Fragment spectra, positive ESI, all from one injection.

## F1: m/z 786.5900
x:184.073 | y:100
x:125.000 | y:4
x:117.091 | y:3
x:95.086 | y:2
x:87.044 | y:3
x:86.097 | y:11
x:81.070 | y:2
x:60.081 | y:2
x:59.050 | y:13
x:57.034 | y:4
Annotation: Low-mass fragments fit 86.097 C5H12N+, 59.050 C3H7O+. RT 6.4 min.

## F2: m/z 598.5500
x:538.520 | y:100
x:284.294 | y:50 | ion:C18H38NO+
x:266.284 | y:68 | ion:C18H36N+
x:97.101 | y:32 | ion:C7H13+
x:95.086 | y:40 | ion:C7H11+
x:89.060 | y:38
x:81.070 | y:42 | ion:C6H9+
x:73.029 | y:58 | ion:C3H5O2+
x:71.086 | y:33 | ion:C5H11+
x:60.045 | y:35 | ion:C2H6NO+
Annotation: Ion formula probably C38H73NNaO2+. Another ion of the same compound would help confirm this. Estimated probability 0.69. RT 6.4 min.

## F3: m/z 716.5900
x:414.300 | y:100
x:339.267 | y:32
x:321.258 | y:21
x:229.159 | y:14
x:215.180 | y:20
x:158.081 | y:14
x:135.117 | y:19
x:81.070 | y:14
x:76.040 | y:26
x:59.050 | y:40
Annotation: Low-mass fragments fit 135.117 C10H15+, 81.070 C6H9+, 76.040 C2H6NO2+, 59.050 C3H7O+. RT 6.2 min.

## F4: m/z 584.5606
x:566.551 | y:100 | ion:C36H72NO3+
x:548.540 | y:22 | ion:C36H70NO2+
x:298.310 | y:62 | ion:C19H40NO+
x:293.174 | y:33
x:280.300 | y:45 | ion:C19H38N+
x:109.101 | y:22 | ion:C8H13+
x:95.086 | y:34 | ion:C7H11+
x:83.086 | y:22 | ion:C6H11+
x:81.070 | y:31 | ion:C6H9+
x:60.045 | y:34 | ion:C2H6NO+
Annotation: Likely the lipid Cer 36:0;O3 (C36H73NO4, [M+H]+). Estimated probability 0.76. RT 6.0 min.

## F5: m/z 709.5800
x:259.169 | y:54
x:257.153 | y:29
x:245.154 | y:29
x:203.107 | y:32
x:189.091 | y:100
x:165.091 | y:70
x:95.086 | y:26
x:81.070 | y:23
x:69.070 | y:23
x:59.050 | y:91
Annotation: Candidate ion formulas, none certain: C46H77O5+ (score 0.12, explains 92%). Low-mass fragments fit 95.086 C7H11+, 81.070 C6H9+, 69.070 C5H9+, 59.050 C3H7O+. RT 6.2 min.

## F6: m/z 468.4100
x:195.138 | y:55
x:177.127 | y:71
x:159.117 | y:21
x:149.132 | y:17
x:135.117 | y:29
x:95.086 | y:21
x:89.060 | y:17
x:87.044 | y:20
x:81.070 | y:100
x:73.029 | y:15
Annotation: Low-mass fragments fit 159.117 C12H15+, 149.132 C11H17+, 135.117 C10H15+, 95.086 C7H11+, 89.060 C4H9O2+, 87.044 C4H7O2+, 81.070 C6H9+, 73.029 C3H5O2+. RT 6.3 min.

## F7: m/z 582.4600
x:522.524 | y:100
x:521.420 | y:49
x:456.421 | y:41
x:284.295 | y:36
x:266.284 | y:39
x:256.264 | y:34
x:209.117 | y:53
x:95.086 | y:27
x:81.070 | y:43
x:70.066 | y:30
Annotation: Low-mass fragments fit 95.086 C7H11+, 81.070 C6H9+, 70.066 C4H8N+. RT 6.4 min.

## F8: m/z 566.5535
x:548.540 | y:100 | ion:C36H70NO2+
x:310.309 | y:60
x:284.295 | y:45 | ion:C18H38NO+
x:282.278 | y:55
x:281.296 | y:18
x:266.284 | y:28 | ion:C18H36N+
x:99.044 | y:37 | ion:C5H7O2+
x:95.086 | y:29 | ion:C7H11+
x:81.070 | y:22 | ion:C6H9+
x:60.045 | y:29 | ion:C2H6NO+
Annotation: A weak lead: Cer 36:1;O2, C36H71NO3, [M+H]+. Estimated probability 0.60. RT 6.3 min.

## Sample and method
Organism: Homo sapiens
Mass spectrometer: Q Exactive
Method: C18 positive ESI, Q Exactive
Extract: ethanol-water (9:1)
Material: arm skin
Clinical group: healthy
Dataset: Amerindians UrbanizationGradient
